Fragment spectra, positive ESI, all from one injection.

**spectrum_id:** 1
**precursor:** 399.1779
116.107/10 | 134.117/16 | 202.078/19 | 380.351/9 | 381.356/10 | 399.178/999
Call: Best ion formula, uncertain: C21H28NaO6+. This ion alone may not settle the call. Eluted at 730 s. CE 23.

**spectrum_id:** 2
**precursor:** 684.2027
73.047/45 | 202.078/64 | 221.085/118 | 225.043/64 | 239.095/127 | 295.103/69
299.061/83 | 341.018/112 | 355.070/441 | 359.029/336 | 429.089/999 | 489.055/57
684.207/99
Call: Likely siloxane background ion. Eluted at 730 s. CE 23.

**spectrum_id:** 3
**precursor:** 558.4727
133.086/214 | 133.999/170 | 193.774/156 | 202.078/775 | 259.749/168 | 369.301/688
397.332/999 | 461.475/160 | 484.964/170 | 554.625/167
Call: C32H64NO6+; most likely C32H60O6 as [M+NH4]+. No structure assigned. Eluted at 730 s. CE 23.

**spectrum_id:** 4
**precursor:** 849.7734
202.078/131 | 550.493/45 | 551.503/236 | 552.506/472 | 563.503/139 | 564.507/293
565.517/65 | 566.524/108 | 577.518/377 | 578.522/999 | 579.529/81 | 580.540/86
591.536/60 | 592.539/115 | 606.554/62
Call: Best ion formula, uncertain: C53H102NO6+. The selected precursor is its M+1 isotope peak. Eluted at 731 s. CE 23.

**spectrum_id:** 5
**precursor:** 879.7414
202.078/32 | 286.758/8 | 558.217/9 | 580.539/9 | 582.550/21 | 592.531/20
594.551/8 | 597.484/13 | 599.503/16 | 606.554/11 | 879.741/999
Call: Best ion formula, uncertain: C55H100NaO6+. This scan alone may not settle the call. Eluted at 731 s. CE 23.

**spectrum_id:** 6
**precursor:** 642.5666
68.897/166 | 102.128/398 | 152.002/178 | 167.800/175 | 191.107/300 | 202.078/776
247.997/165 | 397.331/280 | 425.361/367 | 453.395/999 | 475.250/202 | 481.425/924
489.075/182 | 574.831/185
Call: Ion formula C38H76NO6+; adduct and structure open. Eluted at 732 s. CE 23.

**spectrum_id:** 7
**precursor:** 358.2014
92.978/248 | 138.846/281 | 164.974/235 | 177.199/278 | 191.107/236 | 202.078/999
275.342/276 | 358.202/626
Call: Ion formula C21H28NO4+; adduct and structure open. This scan alone may not settle the call. Eluted at 732 s. CE 23.

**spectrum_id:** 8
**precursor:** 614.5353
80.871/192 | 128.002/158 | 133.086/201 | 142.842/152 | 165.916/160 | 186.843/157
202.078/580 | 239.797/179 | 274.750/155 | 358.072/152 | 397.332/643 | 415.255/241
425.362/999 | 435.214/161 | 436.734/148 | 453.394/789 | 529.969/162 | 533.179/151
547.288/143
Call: Ion formula C36H72NO6+; adduct and structure open. This scan alone may not settle the call. Eluted at 732 s. CE 23.

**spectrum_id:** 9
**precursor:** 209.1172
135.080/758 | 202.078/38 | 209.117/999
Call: C12H17O3+; most likely C12H16O3 as [M+H]+. No structure assigned. Eluted at 732 s. CE 23.
Fragment ions: 209.117 = C12H17O3+ (precursor) | 135.080 = C9H11O+ loss of C3H6O2

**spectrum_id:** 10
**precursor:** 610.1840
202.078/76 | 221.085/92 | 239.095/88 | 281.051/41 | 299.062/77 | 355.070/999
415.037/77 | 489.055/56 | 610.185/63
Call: Likely siloxane background ion. Eluted at 733 s. CE 23.

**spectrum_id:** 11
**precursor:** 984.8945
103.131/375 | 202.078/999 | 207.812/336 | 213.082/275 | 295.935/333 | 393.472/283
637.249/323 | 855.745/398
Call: Best ion formula, uncertain: C63H118NO6+. Eluted at 735 s. CE 23.

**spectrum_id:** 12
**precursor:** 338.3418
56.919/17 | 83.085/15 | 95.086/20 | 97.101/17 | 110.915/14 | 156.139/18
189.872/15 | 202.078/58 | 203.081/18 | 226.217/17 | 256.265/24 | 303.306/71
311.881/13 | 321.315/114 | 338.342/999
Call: Ion formula C22H44NO+; adduct and structure open. This scan alone may not settle the call. Eluted at 735 s. CE 23.

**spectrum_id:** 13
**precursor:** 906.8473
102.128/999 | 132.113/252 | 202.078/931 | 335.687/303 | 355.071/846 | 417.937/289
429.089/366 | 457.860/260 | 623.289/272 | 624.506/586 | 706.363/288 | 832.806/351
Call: Best ion formula, uncertain: C57H112NO6+. This scan alone may not settle the call. Eluted at 735 s. CE 23.

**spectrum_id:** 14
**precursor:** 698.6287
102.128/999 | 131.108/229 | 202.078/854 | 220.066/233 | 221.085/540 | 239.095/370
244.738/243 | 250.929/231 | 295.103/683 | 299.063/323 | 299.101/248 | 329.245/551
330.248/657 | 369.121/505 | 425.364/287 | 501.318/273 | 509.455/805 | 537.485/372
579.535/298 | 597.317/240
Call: Best ion formula, uncertain: C42H84NO6+. Eluted at 738 s. CE 23.

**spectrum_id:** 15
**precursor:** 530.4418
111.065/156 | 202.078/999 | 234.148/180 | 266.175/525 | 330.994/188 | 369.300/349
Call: Best ion formula, uncertain: C30H60NO6+. Eluted at 739 s. CE 23.

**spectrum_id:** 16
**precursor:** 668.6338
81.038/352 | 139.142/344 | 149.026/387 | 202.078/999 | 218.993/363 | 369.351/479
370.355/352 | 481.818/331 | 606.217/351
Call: Best ion formula, uncertain: C45H82NO2+. Much of the strong signal is not assigned to this ion. Eluted at 740 s. CE 23.

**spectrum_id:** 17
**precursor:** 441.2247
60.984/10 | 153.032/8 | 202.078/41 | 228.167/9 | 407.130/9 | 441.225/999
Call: Best ion formula, uncertain: C24H34NaO6+. This ion alone may not settle the call. Eluted at 740 s. CE 23.

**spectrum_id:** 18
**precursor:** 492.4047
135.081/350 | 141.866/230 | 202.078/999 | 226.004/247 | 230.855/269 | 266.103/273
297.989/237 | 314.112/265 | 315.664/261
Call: Best ion formula, uncertain: C30H54NO4+. This scan alone may not settle the call. Much of the strong signal is not assigned to this ion. Eluted at 740 s. CE 23.

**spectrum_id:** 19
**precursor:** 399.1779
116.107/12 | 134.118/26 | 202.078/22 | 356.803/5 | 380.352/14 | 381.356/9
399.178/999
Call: Best ion formula, uncertain: C21H28NaO6+. This ion alone may not settle the call. Eluted at 740 s. CE 23.

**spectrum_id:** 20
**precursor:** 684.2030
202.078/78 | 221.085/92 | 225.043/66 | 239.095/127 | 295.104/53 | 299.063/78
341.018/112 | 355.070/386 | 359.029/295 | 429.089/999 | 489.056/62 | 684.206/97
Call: Likely siloxane background ion. Eluted at 741 s. CE 23.

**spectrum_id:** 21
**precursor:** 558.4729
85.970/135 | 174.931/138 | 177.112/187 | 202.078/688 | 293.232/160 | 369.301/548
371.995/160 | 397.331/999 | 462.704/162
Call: C32H64NO6+; most likely C32H60O6 as [M+NH4]+. No structure assigned. Eluted at 741 s. CE 23.
Fragment ions: 397.331 = C24H45O4+ | 369.301 = C22H41O4+ | 293.232 = C15H33O5+
Ranked candidates for C32H60O6 [M+NH4]+: 0.08 2,2-bis(octanoyloxymethyl)butyl decanoate, CCCCCCCCCC(=O)OCC(CC)(COC(=O)CCCCCCC)COC(=O)CCCCCCC | 0.92 none of these

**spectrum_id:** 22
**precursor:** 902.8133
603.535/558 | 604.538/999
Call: Best ion formula, uncertain: C55H109NNaO6+. This ion alone may not settle the call. Eluted at 742 s. CE 23.

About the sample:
Species: Homo sapiens
Mass spectrometer: Thermo Orbitrap Exploris 240
Sample metadata: material: cultured fibroblast cells; time: 24 hours post infection; treatment: HCMV infection (TB40/E-GFP); strain: HFF-hTERT fibroblasts; chromatography: Reversed phase; Phenomenex Kinetex C18 (100 x 2.1mm,2.6um); sample source: Primary human fibroblast cells (HFF)
Data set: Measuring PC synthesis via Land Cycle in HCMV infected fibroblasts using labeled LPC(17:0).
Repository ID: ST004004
